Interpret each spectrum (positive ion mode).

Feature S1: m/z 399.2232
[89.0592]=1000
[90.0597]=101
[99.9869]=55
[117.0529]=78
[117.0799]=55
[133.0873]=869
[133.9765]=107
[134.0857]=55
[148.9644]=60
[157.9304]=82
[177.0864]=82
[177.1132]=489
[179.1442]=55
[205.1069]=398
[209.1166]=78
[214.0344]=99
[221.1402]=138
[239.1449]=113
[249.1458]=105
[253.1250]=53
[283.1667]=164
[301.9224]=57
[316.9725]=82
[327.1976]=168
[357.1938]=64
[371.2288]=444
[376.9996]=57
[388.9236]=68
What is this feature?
C17H35O10+; most likely C17H34O10 as [M+H]+. No structure assigned. Eluted at 2.8 min.

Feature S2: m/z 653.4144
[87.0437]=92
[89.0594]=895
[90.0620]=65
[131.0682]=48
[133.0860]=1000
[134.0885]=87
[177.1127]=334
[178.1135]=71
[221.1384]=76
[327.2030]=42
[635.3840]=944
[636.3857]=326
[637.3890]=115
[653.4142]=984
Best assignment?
By mass alone: 89.0594 C4H9O2+, 87.0437 C4H7O2+. Often a marker: 89.0594 (polyethylene glycol unit); isomers are possible. Eluted at 3.0 min.

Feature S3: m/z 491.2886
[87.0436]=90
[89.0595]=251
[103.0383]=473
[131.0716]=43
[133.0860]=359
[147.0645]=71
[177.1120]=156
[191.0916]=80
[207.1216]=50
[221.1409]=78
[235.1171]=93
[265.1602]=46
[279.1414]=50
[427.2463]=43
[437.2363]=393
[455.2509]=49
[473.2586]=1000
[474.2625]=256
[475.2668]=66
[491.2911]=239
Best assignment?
Ion formula probably C28H44O5P+. This spectrum alone may not be enough to confirm it. Eluted at 2.7 min.

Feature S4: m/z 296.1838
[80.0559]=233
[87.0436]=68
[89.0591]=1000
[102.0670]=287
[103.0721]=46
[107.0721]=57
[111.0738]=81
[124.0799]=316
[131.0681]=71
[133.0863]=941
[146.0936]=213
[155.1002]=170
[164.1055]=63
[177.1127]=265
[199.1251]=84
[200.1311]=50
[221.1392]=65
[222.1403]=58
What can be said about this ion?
By mass alone: 89.0591 C4H9O2+, 87.0436 C4H7O2+. Often a marker: 89.0591 (polyethylene glycol unit); isomers are possible. Eluted at 3.0 min.

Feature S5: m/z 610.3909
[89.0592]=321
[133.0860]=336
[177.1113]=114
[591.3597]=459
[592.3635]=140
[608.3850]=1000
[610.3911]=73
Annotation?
By mass alone: 89.0592 C4H9O2+. Often a marker: 89.0592 (polyethylene glycol unit); isomers are possible. Eluted at 2.9 min.

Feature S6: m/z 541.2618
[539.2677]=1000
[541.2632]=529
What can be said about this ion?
Ion formula probably C22H46KO12+. This ion alone may not settle the call. Much of the strong signal is not assigned to this ion. Eluted at 2.8 min.

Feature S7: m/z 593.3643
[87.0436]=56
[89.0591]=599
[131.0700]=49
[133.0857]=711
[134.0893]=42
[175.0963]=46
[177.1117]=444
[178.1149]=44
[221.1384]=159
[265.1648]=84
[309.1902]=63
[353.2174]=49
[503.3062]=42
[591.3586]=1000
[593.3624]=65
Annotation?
By mass alone: 89.0591 C4H9O2+, 87.0436 C4H7O2+. Often a marker: 89.0591 (polyethylene glycol unit); isomers are possible. Eluted at 3.0 min.

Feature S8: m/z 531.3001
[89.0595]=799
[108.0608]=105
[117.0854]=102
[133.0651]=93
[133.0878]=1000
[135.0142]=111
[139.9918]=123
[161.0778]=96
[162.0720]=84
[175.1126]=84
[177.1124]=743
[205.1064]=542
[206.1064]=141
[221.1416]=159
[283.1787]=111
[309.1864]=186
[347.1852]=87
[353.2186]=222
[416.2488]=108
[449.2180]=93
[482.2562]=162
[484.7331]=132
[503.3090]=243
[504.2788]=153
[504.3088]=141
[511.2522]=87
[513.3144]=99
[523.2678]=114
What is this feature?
Ion formula probably C23H47O13+. A better scan would help confirm this. Eluted at 3.1 min.

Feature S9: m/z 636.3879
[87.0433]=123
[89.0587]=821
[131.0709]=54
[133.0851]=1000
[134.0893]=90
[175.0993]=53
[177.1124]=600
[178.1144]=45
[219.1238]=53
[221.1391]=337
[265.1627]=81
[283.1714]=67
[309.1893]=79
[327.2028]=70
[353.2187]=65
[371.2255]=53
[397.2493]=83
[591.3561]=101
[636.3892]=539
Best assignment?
By mass alone: 131.0709 C6H11O3+, 89.0587 C4H9O2+, 87.0433 C4H7O2+. Often a marker: 89.0587 (polyethylene glycol unit); isomers are possible. Eluted at 3.0 min.

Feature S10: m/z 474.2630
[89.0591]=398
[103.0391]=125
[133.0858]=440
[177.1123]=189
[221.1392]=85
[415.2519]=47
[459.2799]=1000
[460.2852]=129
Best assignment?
By mass alone: 103.0391 C4H7O3+, 89.0591 C4H9O2+. Often a marker: 89.0591 (polyethylene glycol unit); isomers are possible. Eluted at 2.7 min.

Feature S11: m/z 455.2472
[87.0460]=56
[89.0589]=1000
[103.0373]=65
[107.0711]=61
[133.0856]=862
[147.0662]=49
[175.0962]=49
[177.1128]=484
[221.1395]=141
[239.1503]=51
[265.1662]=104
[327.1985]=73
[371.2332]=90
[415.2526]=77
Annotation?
Ion formula probably C20H39O11+. A better scan would help confirm this. Confidence 0.82. Eluted at 2.7 min.
Peak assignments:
175.0962 C8H15O4+
107.0711 C4H11O3+
89.0589 C4H9O2+

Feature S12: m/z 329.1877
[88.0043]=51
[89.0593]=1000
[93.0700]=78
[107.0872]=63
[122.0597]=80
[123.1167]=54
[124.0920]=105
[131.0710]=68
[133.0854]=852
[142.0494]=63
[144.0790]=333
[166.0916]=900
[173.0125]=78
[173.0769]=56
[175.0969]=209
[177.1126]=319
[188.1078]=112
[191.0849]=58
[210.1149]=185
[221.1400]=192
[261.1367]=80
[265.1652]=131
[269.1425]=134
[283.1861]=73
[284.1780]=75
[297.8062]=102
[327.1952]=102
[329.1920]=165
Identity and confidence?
By mass alone: 142.0494 C6H8NO3+, 131.0710 C6H11O3+, 123.1167 C9H15+, 93.0700 C7H9+, 89.0593 C4H9O2+. Often a marker: 89.0593 (polyethylene glycol unit); isomers are possible. Eluted at 3.0 min.

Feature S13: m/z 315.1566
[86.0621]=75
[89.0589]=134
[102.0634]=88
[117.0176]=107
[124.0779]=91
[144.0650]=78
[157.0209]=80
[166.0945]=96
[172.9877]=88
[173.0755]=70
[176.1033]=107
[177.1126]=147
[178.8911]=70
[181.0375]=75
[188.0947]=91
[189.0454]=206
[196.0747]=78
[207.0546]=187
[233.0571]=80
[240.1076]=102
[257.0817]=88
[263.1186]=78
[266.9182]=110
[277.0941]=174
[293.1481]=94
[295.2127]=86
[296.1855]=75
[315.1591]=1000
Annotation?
By mass alone: 89.0589 C4H9O2+. Often a marker: 89.0589 (polyethylene glycol unit); isomers are possible. Eluted at 3.0 min.

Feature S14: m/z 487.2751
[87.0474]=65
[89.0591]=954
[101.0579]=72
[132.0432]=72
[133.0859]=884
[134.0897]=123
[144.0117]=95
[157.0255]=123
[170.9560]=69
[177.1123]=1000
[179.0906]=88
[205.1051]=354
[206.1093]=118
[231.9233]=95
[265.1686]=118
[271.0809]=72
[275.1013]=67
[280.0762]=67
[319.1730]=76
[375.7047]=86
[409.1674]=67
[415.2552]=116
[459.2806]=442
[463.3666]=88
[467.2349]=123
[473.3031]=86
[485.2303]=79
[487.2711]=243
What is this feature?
Ion formula probably C21H43O12+. Confidence 0.81. Eluted at 3.0 min.
Peak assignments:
487.2711 C21H43O12+ precursor
459.2806 C20H43O11+ (loss of CO)
415.2552 C18H39O10+ (loss of C3H4O2)
179.0906 C7H15O5+
89.0591 C4H9O2+

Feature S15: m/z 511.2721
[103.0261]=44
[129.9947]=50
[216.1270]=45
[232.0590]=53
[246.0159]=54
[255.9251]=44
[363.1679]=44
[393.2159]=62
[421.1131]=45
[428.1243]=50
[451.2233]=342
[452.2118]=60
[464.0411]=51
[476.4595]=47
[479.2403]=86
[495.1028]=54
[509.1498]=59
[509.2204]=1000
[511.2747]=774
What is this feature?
Ion formula probably C21H44NaO12+. This ion alone may not settle the call. Much of the strong signal is not assigned to this ion. Eluted at 2.8 min.

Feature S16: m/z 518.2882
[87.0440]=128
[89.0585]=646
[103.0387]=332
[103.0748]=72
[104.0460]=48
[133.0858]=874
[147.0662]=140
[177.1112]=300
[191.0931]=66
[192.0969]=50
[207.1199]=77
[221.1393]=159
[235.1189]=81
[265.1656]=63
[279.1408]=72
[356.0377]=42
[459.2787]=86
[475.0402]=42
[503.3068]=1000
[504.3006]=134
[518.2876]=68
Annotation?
By mass alone: 103.0387 C4H7O3+, 87.0440 C4H7O2+. Eluted at 2.8 min.

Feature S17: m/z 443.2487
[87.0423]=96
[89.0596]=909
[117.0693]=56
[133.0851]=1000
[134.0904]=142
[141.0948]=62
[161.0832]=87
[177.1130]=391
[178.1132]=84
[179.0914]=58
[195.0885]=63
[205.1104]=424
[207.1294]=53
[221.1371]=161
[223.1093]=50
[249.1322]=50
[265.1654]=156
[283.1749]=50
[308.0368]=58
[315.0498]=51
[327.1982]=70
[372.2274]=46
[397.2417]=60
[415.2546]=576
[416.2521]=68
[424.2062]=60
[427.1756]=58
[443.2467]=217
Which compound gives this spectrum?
C19H39O11+; most likely C19H38O11 as [M+H]+. No structure assigned. A better scan would help confirm this. Confidence 0.72. Eluted at 2.9 min.
Peak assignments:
443.2467 C19H39O11+ precursor
415.2546 C18H39O10+ (loss of CO)
397.2417 C18H37O9+ (loss of CH2O2)
283.1749 C12H27O7+
265.1654 C12H25O6+
249.1322 C11H21O6+
221.1371 C10H21O5+
179.0914 C7H15O5+
117.0693 C9H9+
89.0596 C4H9O2+
Ranked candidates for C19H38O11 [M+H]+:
O=C(O)CCOCCOCCOCCOCCOCCOCCOCCOCCO (27%)
COC(=O)COCCOCCOCCOCCOCCOCCOCCOCCO (7%)
none of these (66%)

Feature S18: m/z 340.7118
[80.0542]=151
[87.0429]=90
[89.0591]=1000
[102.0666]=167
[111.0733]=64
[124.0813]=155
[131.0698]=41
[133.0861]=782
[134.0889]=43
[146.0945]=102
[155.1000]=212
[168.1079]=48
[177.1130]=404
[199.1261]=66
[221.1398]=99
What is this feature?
By mass alone: 89.0591 C4H9O2+. Often a marker: 89.0591 (polyethylene glycol unit); isomers are possible. Eluted at 3.1 min.

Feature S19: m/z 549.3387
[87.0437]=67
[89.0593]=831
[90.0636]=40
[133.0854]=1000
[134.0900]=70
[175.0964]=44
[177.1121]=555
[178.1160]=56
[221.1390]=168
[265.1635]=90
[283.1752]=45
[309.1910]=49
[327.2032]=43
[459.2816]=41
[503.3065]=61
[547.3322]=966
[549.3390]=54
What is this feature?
By mass alone: 89.0593 C4H9O2+, 87.0437 C4H7O2+. Often a marker: 89.0593 (polyethylene glycol unit); isomers are possible. Eluted at 2.9 min.

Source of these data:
Species: Homo sapiens
Instrument: maXis impact HD
Preparation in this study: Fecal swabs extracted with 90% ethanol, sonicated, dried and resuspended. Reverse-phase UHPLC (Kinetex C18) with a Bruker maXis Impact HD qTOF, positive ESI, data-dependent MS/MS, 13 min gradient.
Material: stool (fecal swab)
Method: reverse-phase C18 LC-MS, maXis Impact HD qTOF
Extract: 90% ethanol-water
Study: American Gut Phase 1 - Metabolomics
Tags: human, stool, fecal, metabolome
